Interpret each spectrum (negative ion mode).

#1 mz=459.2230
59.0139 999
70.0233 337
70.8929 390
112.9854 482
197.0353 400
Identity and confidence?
Ion formula probably C22H35O10-. Another ion of the same compound would help confirm this. Much of the strong signal is not assigned to this ion. The spectrum may be mixed. tR 1797 s. CE 30.

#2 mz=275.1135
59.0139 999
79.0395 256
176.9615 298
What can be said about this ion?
Ion formula probably C12H19O7-. The spectrum may be mixed. tR 1797 s. CE 30.
Assigned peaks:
79.0395: C2H7O3-
59.0139: C2H3O2-

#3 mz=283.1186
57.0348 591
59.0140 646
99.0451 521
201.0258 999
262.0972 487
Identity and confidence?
Ion formula probably C14H19O6-. The spectrum may be mixed. tR 1798 s. CE 30.
Assigned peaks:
99.0451: C5H7O2-
59.0140: C2H3O2-
57.0348: C3H5O-

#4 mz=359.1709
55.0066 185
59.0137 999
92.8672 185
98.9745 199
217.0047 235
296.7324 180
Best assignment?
Ion formula probably C17H27O8-. A better scan would help confirm this. tR 1798 s. CE 30.
Assigned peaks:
59.0137: C2H3O2-

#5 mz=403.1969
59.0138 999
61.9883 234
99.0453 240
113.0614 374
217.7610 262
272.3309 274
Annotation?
Ion formula probably C19H31O9-. tR 1798 s. CE 30.
Assigned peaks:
113.0614: C6H9O2-
99.0453: C5H7O2-
59.0138: C2H3O2-

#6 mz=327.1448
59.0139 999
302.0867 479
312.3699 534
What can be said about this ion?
Ion formula probably C16H23O7-. The spectrum may be mixed. tR 1798 s. CE 30.

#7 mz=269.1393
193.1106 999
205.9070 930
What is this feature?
Ion formula probably C14H21O5-. A better scan would help confirm this. The spectrum may be mixed. tR 1798 s. CE 30.

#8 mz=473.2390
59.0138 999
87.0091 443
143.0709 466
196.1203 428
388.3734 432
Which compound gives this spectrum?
Ion formula probably C23H37O10-. Another ion of the same compound would help confirm this. The spectrum may be mixed. tR 1798 s. CE 30.
Assigned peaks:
143.0709: C7H11O3-
87.0091: C3H3O3-
59.0138: C2H3O2-

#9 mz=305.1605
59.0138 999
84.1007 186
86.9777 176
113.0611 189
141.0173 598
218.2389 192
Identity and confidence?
Ion formula probably C14H25O7-. Another ion of the same compound would help confirm this. The spectrum may be mixed. tR 1798 s. CE 30.
Assigned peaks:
113.0611: C6H9O2-
59.0138: C2H3O2-

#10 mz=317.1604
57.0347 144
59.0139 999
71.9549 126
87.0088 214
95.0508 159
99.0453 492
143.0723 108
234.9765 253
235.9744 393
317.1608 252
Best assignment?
Ion formula probably C15H25O7-. tR 1799 s. CE 30.
Assigned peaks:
317.1608: C15H25O7- (precursor)
143.0723: C7H11O3-
99.0453: C5H7O2-
95.0508: C6H7O-
87.0088: C3H3O3-
59.0139: C2H3O2-
57.0347: C3H5O-

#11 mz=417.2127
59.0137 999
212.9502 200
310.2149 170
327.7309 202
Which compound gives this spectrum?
Composition C20H33O9-; not identified further. A better scan would help confirm this. tR 1799 s. CE 30.
Assigned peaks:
310.2149: C18H30O4-•
59.0137: C2H3O2-

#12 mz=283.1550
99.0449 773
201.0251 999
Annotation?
Ion formula probably C15H23O5-. A better scan would help confirm this. The spectrum may be mixed. tR 1799 s. CE 30.

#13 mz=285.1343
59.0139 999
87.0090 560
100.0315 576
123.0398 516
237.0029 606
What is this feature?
Ion formula probably C14H21O6-. A better scan would help confirm this. The spectrum may be mixed. tR 1799 s. CE 30.
Assigned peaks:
87.0090: C3H3O3-
59.0139: C2H3O2-

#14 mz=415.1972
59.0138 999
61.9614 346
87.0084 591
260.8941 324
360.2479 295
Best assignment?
Composition C20H31O9-; not identified further. A better scan would help confirm this. The spectrum may be mixed. tR 1799 s. CE 30.
Assigned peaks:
87.0084: C3H3O3-
59.0138: C2H3O2-

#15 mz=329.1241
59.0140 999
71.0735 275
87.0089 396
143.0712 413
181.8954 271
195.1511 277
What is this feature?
Ion formula probably C15H21O8-. A better scan would help confirm this. The spectrum may be mixed. tR 1799 s. CE 30.
Assigned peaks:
143.0712: C7H11O3-
87.0089: C3H3O3-
59.0140: C2H3O2-

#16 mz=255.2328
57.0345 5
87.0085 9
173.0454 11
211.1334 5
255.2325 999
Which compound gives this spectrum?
Ion formula probably C16H31O2-. tR 1800 s. CE 30.

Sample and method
Organism: Caenorhabditis elegans
Acquired on: Thermo Orbitrap ID-X Tribrid
Sample: medium: NGM plates with OP50, 51 mM NaCl; method: negative mode lipidomics, C18; time: day 1 adult; material: whole worms (day 1 adults); genotype: osm-8(dr170) ptr-23(dr180) double mutant; sample source: C.Elegans tissue
Data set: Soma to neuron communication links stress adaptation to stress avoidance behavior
